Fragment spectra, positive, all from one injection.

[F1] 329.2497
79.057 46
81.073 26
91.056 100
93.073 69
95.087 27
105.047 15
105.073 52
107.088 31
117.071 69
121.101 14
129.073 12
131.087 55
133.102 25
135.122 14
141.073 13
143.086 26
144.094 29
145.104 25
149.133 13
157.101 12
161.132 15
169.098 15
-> The ion is C22H33O2+. A better scan would help confirm this. Much of the strong signal is not assigned to this ion. Retention time: 3.9 min.

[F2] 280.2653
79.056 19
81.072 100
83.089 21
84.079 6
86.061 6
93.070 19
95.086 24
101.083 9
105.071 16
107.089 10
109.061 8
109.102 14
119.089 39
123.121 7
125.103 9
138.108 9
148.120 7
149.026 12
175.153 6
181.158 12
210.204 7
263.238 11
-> Best ion formula, uncertain: C18H34NO+. A better scan would help confirm this. Much of the strong signal is not assigned to this ion. Retention time: 3.6 min.

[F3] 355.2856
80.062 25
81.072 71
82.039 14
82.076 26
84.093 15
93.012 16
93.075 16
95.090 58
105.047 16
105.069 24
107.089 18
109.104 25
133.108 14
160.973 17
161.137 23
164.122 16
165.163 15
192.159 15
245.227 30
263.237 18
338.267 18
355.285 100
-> Best ion formula, uncertain: C21H39O4+. Much of the strong signal is not assigned to this ion. Retention time: 3.6 min.

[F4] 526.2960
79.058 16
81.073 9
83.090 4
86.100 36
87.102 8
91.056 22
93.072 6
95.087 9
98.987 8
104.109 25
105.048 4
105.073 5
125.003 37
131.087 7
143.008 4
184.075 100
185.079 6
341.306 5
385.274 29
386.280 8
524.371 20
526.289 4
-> Best ion formula, uncertain: C27H45NO7P+. Confidence 0.52. Retention time: 3.5 min.
Peaks: 95.087 C7H11+; 341.306 C21H41O3+; 385.274 C25H37O3+; 526.289 C27H45NO7P+ precursor

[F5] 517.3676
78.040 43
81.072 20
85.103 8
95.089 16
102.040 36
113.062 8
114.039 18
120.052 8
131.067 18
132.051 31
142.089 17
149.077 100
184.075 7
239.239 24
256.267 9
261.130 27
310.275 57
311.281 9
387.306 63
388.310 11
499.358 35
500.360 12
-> The ion is C27H53N2O5S+. A better scan would help confirm this. Retention time: 3.8 min.

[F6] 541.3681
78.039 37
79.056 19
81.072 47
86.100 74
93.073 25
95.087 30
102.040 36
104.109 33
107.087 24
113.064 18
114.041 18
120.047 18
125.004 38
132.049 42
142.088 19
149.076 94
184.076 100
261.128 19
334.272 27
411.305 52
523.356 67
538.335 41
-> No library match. No formula scored well. Losses from the precursor: H2O to 523.356. Low-mass fragments fit 107.087 C8H11+. Retention time: 3.7 min.

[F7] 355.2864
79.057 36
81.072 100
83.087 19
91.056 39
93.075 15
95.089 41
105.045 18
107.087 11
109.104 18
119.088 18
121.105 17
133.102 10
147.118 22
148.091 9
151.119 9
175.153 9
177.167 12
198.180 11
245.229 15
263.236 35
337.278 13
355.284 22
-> The ion is C21H39O4+. Much of the strong signal is not assigned to this ion. Retention time: 3.6 min.

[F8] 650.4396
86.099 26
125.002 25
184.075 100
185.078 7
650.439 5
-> Likely the lipid PC 25:1;O (C33H65NO9P, [M]+). Confidence 0.70. Retention time: 3.5 min.

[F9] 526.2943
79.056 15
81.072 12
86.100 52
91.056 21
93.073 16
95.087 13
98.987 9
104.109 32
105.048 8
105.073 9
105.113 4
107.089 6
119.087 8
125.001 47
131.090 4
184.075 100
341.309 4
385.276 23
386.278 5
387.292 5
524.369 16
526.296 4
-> Best ion formula, uncertain: C27H45NO7P+. Confidence 0.52. Retention time: 3.5 min.
Peaks: 91.056 C7H7+; 95.087 C7H11+; 119.087 C9H11+; 385.276 C25H37O3+; 387.292 C25H39O3+; 526.296 C27H45NO7P+ precursor

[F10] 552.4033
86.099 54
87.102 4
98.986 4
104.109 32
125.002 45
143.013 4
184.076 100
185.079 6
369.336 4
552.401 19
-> Ion C28H59NO7P+, likely [M+H]+ of C28H58NO7P; structure open. Class: Glycerophospholipids. Confidence 0.96. Retention time: 3.6 min.
Peaks: 369.336 C23H45O3+; 552.401 C28H59NO7P+ precursor

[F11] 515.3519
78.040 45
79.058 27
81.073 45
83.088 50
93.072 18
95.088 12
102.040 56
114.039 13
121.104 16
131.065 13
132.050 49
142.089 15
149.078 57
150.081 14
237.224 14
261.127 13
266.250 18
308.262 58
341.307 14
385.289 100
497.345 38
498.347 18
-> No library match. No formula scored well. Losses from the precursor: H2O to 497.345. Retention time: 3.6 min.

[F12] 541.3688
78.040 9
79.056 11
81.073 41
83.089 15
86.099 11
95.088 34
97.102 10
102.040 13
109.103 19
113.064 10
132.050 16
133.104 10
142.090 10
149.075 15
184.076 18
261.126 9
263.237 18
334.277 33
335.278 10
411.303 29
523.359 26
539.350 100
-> Ion C29H53N2O5S+, likely [M+H]+ of C29H52N2O5S; structure open. Retention time: 3.9 min.

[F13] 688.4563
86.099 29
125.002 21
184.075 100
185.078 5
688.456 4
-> Best ion formula, uncertain: C36H67NO9P+. Confidence 0.88. Retention time: 3.7 min.

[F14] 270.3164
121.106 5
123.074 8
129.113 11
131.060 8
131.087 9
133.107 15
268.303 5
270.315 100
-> Best ion formula, uncertain: C18H40N+. Retention time: 3.7 min.

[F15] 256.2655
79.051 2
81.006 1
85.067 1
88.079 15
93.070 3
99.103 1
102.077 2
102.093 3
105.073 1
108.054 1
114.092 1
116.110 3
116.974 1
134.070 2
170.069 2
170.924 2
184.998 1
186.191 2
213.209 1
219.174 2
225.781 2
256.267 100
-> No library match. No formula scored well. Retention time: 3.7 min.

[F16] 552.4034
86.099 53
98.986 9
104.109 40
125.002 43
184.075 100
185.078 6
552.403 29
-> Ion C28H59NO7P+, likely [M+H]+ of C28H58NO7P; structure open. Class: Glycerophospholipids. Confidence 0.96. Retention time: 3.6 min.

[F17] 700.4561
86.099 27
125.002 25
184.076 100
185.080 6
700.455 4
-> Best ion formula, uncertain: C35H68NNaO9P+. Class: Glycerophospholipids. Another ion of the same compound would help confirm this. Confidence 0.90. Retention time: 3.7 min.

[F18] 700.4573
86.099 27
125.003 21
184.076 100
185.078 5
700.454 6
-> Best ion formula, uncertain: C35H68NNaO9P+. Another ion of the same compound would help confirm this. Confidence 0.76. Retention time: 3.6 min.

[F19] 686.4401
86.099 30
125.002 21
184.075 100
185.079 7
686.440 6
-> Best ion formula, uncertain: C36H65NO9P+. Class: Glycerophospholipids. Confidence 0.63. Retention time: 3.6 min.

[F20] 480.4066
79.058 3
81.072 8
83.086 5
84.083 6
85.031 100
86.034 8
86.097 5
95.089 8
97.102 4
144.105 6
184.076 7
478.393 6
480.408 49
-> The ion is C29H54NO4+. Much of the strong signal is not assigned to this ion. Retention time: 3.7 min.

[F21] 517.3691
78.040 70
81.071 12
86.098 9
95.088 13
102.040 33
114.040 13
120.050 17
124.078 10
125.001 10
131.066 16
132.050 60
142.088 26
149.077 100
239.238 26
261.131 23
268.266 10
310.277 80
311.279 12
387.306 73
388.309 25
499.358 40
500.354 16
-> The ion is C27H53N2O5S+. A better scan would help confirm this. Much of the strong signal is not assigned to this ion. Retention time: 3.9 min.

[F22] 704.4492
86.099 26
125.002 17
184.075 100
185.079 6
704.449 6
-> Tentatively the lipid PC 28:3;O2 (C36H66NO10P, [M+H]+). Confidence 0.66. Retention time: 3.6 min.

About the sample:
Organism or sample type: Mus musculus
MS platform: maXis
Preparation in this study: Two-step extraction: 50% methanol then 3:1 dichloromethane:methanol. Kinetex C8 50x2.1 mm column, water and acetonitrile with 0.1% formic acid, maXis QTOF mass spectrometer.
Material: heart tissue
Health: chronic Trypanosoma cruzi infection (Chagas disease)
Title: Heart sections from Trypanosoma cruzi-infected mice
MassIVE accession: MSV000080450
